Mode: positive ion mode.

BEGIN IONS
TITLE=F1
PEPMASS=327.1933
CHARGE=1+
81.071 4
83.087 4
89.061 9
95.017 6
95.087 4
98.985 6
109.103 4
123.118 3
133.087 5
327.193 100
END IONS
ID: C19H28NaO3+; most likely C19H28O3 as [M+Na]+. No structure assigned. This ion alone may not settle the call. Retention 5.1 min.
Peak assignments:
m/z 327.193 C19H28NaO3+ precursor
m/z 123.118 C9H15+
m/z 95.087 C7H11+
m/z 83.087 C6H11+
m/z 81.071 C6H9+

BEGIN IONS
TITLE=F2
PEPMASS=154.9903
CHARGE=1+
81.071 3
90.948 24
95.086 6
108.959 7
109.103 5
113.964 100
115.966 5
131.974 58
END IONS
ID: Reads as iron adduct ion (FeC4H7N2O+). Retention 5.1 min.

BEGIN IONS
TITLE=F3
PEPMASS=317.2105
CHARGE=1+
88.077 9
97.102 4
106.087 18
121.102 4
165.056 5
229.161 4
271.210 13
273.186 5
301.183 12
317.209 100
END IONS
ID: Low-mass fragments fit 121.102 C9H13+, 106.087 C4H12NO2+. Formula: undetermined. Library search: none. Retention 5.1 min.

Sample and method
Listed for the study as a whole: Homo sapiens, environmental samples
Mass spectrometer: Orbitrap (Q-Exactive)
Study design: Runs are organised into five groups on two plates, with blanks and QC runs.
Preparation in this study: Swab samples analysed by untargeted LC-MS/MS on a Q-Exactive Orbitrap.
Material: swab
